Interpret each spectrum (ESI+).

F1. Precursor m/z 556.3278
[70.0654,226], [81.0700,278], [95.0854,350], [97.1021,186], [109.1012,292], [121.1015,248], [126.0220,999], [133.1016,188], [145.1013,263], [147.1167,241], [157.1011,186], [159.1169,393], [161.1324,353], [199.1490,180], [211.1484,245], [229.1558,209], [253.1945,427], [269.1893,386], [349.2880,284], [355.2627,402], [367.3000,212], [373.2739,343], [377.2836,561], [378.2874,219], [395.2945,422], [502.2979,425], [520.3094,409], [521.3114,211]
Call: C29H50NO7S+; most likely C29H49NO7S as [M+H]+. No structure assigned. Class: Steroids and steroid derivatives. Retention time: 232 s.
Annotated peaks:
  70.0654: C4H8N+
  81.0700: C6H9+
  95.0854: C7H11+
  97.1021: C7H13+
  109.1012: C8H13+
  121.1015: C9H13+
  126.0220: C2H8NO3S+
  133.1016: C10H13+
  145.1013: C11H13+
  147.1167: C11H15+
  157.1011: C12H13+
  159.1169: C12H15+
  161.1324: C12H17+
  199.1490: C15H19+
  211.1484: C16H19+
  253.1945: C19H25+
  269.1893: C19H25O+
  349.2880: C26H37+
  355.2627: C24H35O2+
  367.3000: C26H39O+ loss of C3H11NO6S
  373.2739: C24H37O3+ loss of C5H13NO4S
  377.2836: C27H37O+ loss of C2H13NO6S
  395.2945: C27H39O2+ loss of C2H11NO5S
  502.2979: C29H44NO4S+ loss of 3 H2O
  520.3094: C29H46NO5S+ loss of 2 H2O

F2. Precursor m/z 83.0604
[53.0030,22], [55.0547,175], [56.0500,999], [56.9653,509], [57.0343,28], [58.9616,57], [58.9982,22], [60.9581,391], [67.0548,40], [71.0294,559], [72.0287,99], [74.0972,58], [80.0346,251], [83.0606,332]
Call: Ion formula C4H7N2+; adduct and structure open. A better scan would help confirm this. Some main peaks are unassigned, so the spectrum may be mixed. Retention time: 233 s.

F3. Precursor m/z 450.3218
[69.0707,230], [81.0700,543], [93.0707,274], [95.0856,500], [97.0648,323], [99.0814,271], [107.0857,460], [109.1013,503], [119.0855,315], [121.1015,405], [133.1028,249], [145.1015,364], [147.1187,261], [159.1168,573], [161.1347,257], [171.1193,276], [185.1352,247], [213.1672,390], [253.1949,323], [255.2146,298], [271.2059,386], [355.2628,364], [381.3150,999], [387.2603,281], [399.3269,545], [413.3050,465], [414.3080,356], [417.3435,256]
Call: C26H44NO5+; most likely C26H40O5 as [M+NH4]+. No structure assigned. Some main peaks are unassigned, so the spectrum may be mixed. Retention time: 234 s.

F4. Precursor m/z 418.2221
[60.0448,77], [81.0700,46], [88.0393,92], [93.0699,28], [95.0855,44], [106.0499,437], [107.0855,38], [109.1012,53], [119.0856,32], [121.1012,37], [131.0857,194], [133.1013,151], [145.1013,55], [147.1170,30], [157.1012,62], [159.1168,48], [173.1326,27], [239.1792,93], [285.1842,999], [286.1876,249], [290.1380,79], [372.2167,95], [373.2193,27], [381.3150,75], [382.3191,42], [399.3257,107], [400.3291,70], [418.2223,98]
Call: Ion formula probably C23H32NO6+. Retention time: 234 s.
Annotated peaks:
  60.0448: C2H6NO+
  81.0700: C6H9+
  88.0393: C3H6NO2+
  95.0855: C7H11+
  106.0499: C3H8NO3+
  109.1012: C8H13+
  131.0857: C10H11+
  133.1013: C10H13+
  145.1013: C11H13+
  157.1012: C12H13+
  159.1168: C12H15+
  239.1792: C18H23+ loss of C5H9NO6
  285.1842: C19H25O2+ loss of C4H7NO4
  290.1380: C16H20NO4+ loss of C7H12O2
  372.2167: C22H30NO4+ loss of CH2O2
  418.2223: C23H32NO6+ (precursor)

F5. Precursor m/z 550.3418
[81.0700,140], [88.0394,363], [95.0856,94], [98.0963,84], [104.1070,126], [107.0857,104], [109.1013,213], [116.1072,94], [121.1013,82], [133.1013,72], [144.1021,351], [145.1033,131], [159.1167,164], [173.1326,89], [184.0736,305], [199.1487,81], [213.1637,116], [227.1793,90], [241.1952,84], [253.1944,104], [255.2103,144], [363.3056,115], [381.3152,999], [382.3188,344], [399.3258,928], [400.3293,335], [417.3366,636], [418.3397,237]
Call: Low-mass fragments fit 173.1326 C13H17+, 159.1167 C12H15+, 133.1013 C10H13+, 121.1013 C9H13+, 109.1013 C8H13+, 107.0857 C8H11+, 104.1070 C5H14NO+, 98.0963 C6H12N+, 95.0856 C7H11+, 88.0394 C3H6NO2+, 81.0700 C6H9+. Formula: undetermined. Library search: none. Retention time: 235 s.

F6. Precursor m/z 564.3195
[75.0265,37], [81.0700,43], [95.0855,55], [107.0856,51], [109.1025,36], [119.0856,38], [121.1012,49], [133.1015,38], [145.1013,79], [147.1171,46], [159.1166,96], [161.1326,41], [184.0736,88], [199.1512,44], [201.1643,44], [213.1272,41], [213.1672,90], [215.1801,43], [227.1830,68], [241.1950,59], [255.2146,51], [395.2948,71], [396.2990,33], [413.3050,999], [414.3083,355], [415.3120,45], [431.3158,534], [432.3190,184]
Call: C27H50NO9S+; most likely C27H46O9S as [M+NH4]+. No structure assigned. Retention time: 235 s.

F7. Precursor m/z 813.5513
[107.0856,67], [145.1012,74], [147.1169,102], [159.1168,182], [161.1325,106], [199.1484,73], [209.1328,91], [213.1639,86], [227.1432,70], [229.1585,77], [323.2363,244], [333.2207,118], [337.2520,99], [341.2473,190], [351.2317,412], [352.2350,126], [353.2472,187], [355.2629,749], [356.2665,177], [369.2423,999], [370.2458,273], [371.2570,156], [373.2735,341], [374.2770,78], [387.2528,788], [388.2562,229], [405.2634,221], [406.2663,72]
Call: Ion formula probably C48H77O10+. Retention time: 236 s.
Annotated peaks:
  107.0856: C8H11+
  145.1012: C11H13+
  147.1169: C11H15+
  159.1168: C12H15+
  161.1325: C12H17+
  199.1484: C15H19+
  209.1328: C16H17+
  213.1639: C16H21+
  227.1432: C16H19O+
  229.1585: C16H21O+
  323.2363: C23H31O+
  333.2207: C24H29O+
  337.2520: C24H33O+
  341.2473: C23H33O2+
  351.2317: C24H31O2+
  353.2472: C24H33O2+
  355.2629: C24H35O2+
  369.2423: C24H33O3+
  371.2570: C24H35O3+
  373.2735: C24H37O3+
  387.2528: C24H35O4+
  405.2634: C24H37O5+

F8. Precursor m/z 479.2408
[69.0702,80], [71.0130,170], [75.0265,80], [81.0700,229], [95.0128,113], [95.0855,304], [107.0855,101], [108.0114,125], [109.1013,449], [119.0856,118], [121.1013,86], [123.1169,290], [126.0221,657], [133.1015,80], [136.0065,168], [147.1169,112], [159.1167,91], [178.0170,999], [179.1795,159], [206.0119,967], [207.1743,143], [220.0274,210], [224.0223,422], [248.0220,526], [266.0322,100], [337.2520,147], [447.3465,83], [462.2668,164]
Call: Low-mass fragments fit 159.1167 C12H15+, 147.1169 C11H15+, 133.1015 C10H13+, 123.1169 C9H15+, 121.1013 C9H13+, 119.0856 C9H11+, 109.1013 C8H13+, 107.0855 C8H11+, 95.0855 C7H11+, 95.0128 C5H3O2+, 81.0700 C6H9+, 71.0130 C3H3O2+, 69.0702 C5H9+. Tentative formulas, best first: C22H40O9P+ 0.32. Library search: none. Retention time: 237 s.

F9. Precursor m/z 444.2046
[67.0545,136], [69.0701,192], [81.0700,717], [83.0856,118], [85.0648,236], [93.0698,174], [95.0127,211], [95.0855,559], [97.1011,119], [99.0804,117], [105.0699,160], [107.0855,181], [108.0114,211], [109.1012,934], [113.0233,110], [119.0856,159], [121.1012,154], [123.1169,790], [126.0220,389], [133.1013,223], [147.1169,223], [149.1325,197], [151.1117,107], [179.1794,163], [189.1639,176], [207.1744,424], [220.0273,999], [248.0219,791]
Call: Tentative formulas, best first: C21H34NO7S+ 0.74. Top candidate: [M+H]+ of C21H33NO7S. Assuming C21H34NO7S+: peaks explained: 248.0219 C8H10NO6S+, 220.0273 C7H10NO5S+, 207.1744 C14H23O+, 189.1639 C14H21+, 179.1794 C13H23+, 151.1117 C10H15O+, 149.1325 C11H17+, 147.1169 C11H15+, 133.1013 C10H13+, 126.0220 C2H8NO3S+, 123.1169 C9H15+, 121.1012 C9H13+, 119.0856 C9H11+, 113.0233 C5H5O3+, 109.1012 C8H13+, 108.0114 C2H6NO2S+, 107.0855 C8H11+, 105.0699 C8H9+, 99.0804 C6H11O+, 97.1011 C7H13+, 95.0855 C7H11+, 95.0127 C5H3O2+, 93.0698 C7H9+, 85.0648 C5H9O+, 83.0856 C6H11+, 81.0700 C6H9+, 69.0701 C5H9+, 67.0545 C5H7+. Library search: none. Retention time: 237 s.

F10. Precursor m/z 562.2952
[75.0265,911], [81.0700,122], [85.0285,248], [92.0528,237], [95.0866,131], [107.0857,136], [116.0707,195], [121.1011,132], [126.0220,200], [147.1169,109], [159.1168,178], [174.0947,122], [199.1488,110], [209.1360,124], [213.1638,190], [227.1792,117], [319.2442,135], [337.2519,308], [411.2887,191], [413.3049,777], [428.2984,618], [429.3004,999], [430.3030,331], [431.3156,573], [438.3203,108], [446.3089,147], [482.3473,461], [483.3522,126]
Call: Low-mass fragments fit 159.1168 C12H15+, 147.1169 C11H15+, 121.1011 C9H13+, 116.0707 C5H10NO2+, 107.0857 C8H11+, 95.0866 C7H11+, 85.0285 C4H5O2+, 81.0700 C6H9+. Formula: undetermined. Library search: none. Retention time: 240 s.

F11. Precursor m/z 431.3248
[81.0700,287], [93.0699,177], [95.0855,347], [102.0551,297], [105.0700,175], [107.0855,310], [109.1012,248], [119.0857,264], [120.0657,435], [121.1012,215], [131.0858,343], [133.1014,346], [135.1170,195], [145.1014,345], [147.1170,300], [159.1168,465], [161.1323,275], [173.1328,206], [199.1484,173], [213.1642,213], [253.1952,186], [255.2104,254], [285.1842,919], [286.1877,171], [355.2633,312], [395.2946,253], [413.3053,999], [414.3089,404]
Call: Ion formula probably C26H43N2O3+. This ion alone may not settle the call. Retention time: 240 s.
Annotated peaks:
  81.0700: C6H9+
  93.0699: C7H9+
  95.0855: C7H11+
  102.0551: C4H8NO2+
  105.0700: C8H9+
  107.0855: C8H11+
  109.1012: C8H13+
  119.0857: C9H11+
  120.0657: C4H10NO3+
  121.1012: C9H13+
  131.0858: C10H11+
  133.1014: C10H13+
  135.1170: C10H15+
  145.1014: C11H13+
  147.1170: C11H15+
  159.1168: C12H15+
  161.1323: C12H17+
  173.1328: C13H17+
  199.1484: C15H19+
  213.1642: C16H21+
  253.1952: C19H25+ loss of C7H18N2O3
  255.2104: C19H27+ loss of C7H16N2O3
  285.1842: C19H25O2+ loss of C7H18N2O
  355.2633: C24H35O2+ loss of C2H8N2O

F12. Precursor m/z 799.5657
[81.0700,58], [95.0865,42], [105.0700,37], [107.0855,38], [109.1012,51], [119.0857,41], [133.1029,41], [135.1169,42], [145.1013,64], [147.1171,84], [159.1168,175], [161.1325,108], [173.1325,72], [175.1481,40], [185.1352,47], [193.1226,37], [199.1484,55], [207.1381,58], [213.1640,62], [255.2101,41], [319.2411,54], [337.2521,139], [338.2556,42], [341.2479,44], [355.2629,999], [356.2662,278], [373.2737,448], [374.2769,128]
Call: Ion formula probably C48H79O9+. This ion alone may not settle the call. Retention time: 241 s.
Annotated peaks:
  81.0700: C6H9+
  95.0865: C7H11+
  109.1012: C8H13+
  119.0857: C9H11+
  135.1169: C10H15+
  145.1013: C11H13+
  147.1171: C11H15+
  159.1168: C12H15+
  161.1325: C12H17+
  173.1325: C13H17+
  175.1481: C13H19+
  199.1484: C15H19+
  207.1381: C13H19O2+
  213.1640: C16H21+
  255.2101: C19H27+
  319.2411: C24H31+
  337.2521: C24H33O+
  341.2479: C23H33O2+
  355.2629: C24H35O2+
  373.2737: C24H37O3+

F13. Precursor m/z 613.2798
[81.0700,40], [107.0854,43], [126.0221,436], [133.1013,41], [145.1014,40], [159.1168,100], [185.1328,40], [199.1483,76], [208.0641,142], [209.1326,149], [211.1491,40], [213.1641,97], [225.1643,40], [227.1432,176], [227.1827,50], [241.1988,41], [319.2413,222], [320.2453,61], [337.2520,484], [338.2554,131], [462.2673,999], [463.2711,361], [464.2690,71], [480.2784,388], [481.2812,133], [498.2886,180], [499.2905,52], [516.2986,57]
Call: [M+NH4]+ of C26H45NO10S2; a weak lead is 3-Sulfocholyltaurine, CC(CCC(=O)NCCS(=O)(=O)O)C1CCC2C3C(O)CC4CC(OS(=O)(=O)O)CCC4(C)C3CC(O)C12C or something close to it. Class: Steroids and steroid derivatives. Retention time: 241 s.
Annotated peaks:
  107.0854: C8H11+
  126.0221: C2H8NO3S+
  133.1013: C10H13+
  159.1168: C12H15+
  199.1483: C15H19+
  208.0641: C7H14NO4S+
  211.1491: C16H19+
  213.1641: C16H21+
  225.1643: C17H21+
  227.1432: C16H19O+
  227.1827: C14H27S+
  241.1988: C15H29S+
  462.2673: C22H40NO9+ loss of C4H9NOS2
  516.2986: C26H46NO7S+ loss of H3NO3S
Ranked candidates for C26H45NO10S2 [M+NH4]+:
  3-Sulfocholyltaurine, CC(CCC(=O)NCCS(=O)(=O)O)C1CCC2C3C(O)CC4CC(OS(=O)(=O)O)CCC4(C)C3CC(O)C12C 0.28
  CC(CCC(=O)NCCS(=O)(=O)O)C1CCC2C3C(OS(=O)(=O)O)CC4CC(O)CCC4(C)C3CC(O)C12C 0.14
  CC(CCC(=O)NCCS(=O)(=O)O)C1CCC2C3C(O)CC4CC(O)CCC4(C)C3CC(OS(=O)(=O)O)C12C (in silico) 0.03
  something else 0.55

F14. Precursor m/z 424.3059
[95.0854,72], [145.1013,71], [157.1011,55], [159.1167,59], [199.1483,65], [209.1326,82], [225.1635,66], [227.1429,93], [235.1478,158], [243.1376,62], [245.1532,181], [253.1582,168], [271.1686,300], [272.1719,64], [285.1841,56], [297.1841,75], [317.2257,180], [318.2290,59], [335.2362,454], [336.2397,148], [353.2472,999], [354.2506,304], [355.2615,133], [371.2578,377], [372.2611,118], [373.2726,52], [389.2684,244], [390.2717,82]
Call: [M+NH4]+ of C24H38O5; best candidate, uncertain: 7-Ketodeoxycholic acid, CC(CCC(=O)O)C1CCC2C3C(=O)CC4CC(O)CCC4(C)C3CC(O)C12C. Retention time: 242 s.
Annotated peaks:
  95.0854: C7H11+
  145.1013: C11H13+
  157.1011: C12H13+
  159.1167: C12H15+
  199.1483: C15H19+
  209.1326: C16H17+
  225.1635: C17H21+ loss of C7H21NO5
  227.1429: C16H19O+ loss of C8H23NO4
  335.2362: C24H31O+ loss of H11NO4
  353.2472: C24H33O2+ loss of H9NO3
  371.2578: C24H35O3+ loss of 2 H2O + NH3
  389.2684: C24H37O4+ loss of H2O + NH3
Ranked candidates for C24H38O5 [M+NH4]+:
  7-Ketodeoxycholic acid, CC(CCC(=O)O)C1CCC2C3C(=O)CC4CC(O)CCC4(C)C3CC(O)C12C 0.66
  something else 0.34

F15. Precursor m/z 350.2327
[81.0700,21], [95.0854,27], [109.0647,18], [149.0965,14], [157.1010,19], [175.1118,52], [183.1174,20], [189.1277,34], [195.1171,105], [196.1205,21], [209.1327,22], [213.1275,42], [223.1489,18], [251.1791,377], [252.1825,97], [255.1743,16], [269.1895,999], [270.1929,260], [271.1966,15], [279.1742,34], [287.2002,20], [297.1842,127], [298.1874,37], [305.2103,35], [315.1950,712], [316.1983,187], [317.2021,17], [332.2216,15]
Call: [M+NH4]+ of C20H28O4; a weak lead is CC(C)(O)c1ccc2c(c1)C(O)CC1C(C)(C(=O)O)CCCC21C or something close to it. Retention time: 243 s.
Annotated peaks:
  175.1118: C12H15O+ loss of C8H17NO3
  251.1791: C19H23+ loss of CH9NO4
  269.1895: C19H25O+ loss of CH7NO3
  297.1842: C20H25O2+ loss of 2 H2O + NH3
  315.1950: C20H27O3+ loss of H2O + NH3
Ranked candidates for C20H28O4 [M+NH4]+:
  CC(C)(O)c1ccc2c(c1)C(O)CC1C(C)(C(=O)O)CCCC21C 0.28
  CC(CO)c1ccc2c(c1)C(O)CC1C(C)(C(=O)O)CCCC21C 0.12
  1beta,7beta-Dihydroxydehydroabietic acid, CC(C)c1ccc2c(c1)C(O)CC1C(C)(C(=O)O)CCC(O)C21C 0.05
  CC(C)(O)c1ccc2c(c1)CCC1C(C)(C(=O)O)CCC(O)C21C 0.03
  CC(O)(CO)c1ccc2c(c1)CCC1C(C)(C(=O)O)CCCC21C 0.03
  something else 0.49

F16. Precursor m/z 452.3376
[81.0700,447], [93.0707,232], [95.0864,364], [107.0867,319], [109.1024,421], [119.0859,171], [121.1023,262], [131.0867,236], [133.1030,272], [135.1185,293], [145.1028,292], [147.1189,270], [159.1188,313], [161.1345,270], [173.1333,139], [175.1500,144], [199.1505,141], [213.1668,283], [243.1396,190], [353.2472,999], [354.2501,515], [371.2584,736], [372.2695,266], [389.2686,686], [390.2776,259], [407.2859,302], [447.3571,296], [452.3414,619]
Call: Low-mass fragments fit 173.1333 C13H17+, 121.1023 C9H13+, 119.0859 C9H11+, 95.0864 C7H11+, 93.0707 C7H9+, 81.0700 C6H9+. Formula: undetermined. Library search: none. Retention time: 243 s.

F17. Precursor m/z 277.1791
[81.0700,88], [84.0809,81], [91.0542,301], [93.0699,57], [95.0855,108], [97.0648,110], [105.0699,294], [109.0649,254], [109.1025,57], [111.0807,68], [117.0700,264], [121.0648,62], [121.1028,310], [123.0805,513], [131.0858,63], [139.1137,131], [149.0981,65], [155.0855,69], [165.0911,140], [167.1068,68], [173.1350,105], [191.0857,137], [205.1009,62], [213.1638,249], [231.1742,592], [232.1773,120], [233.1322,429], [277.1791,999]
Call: Mass differences fit CH2O2 to 231.1742, CH2O2 + H2O to 213.1638. Low-mass fragments fit 131.0858 C10H11+, 117.0700 C9H9+, 105.0699 C8H9+, 95.0855 C7H11+, 93.0699 C7H9+, 91.0542 C7H7+, 84.0809 C5H10N+, 81.0700 C6H9+. Possible markers: 91.0542 (benzyl or tropylium). Formula: undetermined. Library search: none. Retention time: 244 s.

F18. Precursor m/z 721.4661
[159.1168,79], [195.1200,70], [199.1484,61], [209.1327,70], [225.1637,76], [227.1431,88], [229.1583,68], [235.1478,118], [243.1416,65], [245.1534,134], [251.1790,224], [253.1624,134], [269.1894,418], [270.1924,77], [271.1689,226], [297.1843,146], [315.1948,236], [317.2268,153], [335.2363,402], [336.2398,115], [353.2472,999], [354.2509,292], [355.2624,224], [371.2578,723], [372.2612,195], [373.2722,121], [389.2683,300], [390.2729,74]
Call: Ion formula probably C44H65O8+. This ion alone may not settle the call. Retention time: 244 s.
Annotated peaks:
  159.1168: C12H15+
  199.1484: C15H19+
  209.1327: C16H17+
  225.1637: C17H21+
  227.1431: C16H19O+
  229.1583: C16H21O+
  235.1478: C18H19+
  245.1534: C16H21O2+
  251.1790: C19H23+
  269.1894: C19H25O+
  271.1689: C18H23O2+
  297.1843: C20H25O2+
  315.1948: C20H27O3+
  317.2268: C24H29+
  335.2363: C24H31O+
  353.2472: C24H33O2+
  355.2624: C24H35O2+
  371.2578: C24H35O3+
  373.2722: C24H37O3+
  389.2683: C24H37O4+

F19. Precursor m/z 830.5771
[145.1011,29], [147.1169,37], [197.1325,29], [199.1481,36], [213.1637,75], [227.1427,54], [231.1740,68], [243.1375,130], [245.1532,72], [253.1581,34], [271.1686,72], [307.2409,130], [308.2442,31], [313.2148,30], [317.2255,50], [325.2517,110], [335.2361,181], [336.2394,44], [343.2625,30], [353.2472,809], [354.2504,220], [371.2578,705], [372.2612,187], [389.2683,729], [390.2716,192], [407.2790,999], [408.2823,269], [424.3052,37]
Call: [2M+NH4]+ of C24H38O5; probably 3-Dehydrocholic acid, CC(CCC(=O)O)C1CCC2C3C(O)CC4CC(=O)CCC4(C)C3CC(O)C12C or a near isomer. Class: Steroids and steroid derivatives. This ion alone may not settle the call. Retention time: 245 s.
Annotated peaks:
  213.1637: C16H21+
  227.1427: C16H19O+
  231.1740: C16H23O+
  243.1375: C16H19O2+
  245.1532: C16H21O2+
  271.1686: C18H23O2+
  307.2409: C23H31+
  317.2255: C24H29+
  325.2517: C23H33O+
  335.2361: C24H31O+
  353.2472: C24H33O2+
  371.2578: C24H35O3+
  389.2683: C24H37O4+
  407.2790: C24H39O5+

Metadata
Organism or sample type: Mus musculus
MS platform: Q-Exactive
Preparation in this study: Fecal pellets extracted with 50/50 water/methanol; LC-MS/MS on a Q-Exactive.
Latitude and longitude as deposited: 32.84 N, 117.26 W
Medium: high-fat diet
Cage: 12
Material: feces
Time: collection 2
Extract: 50/50 water/methanol
Dose: 4 weeks
Treatment: room air control
Setting: On counter
Genotype: LDLR knockout
Project: Mouse Fecal Metabolites
MassIVE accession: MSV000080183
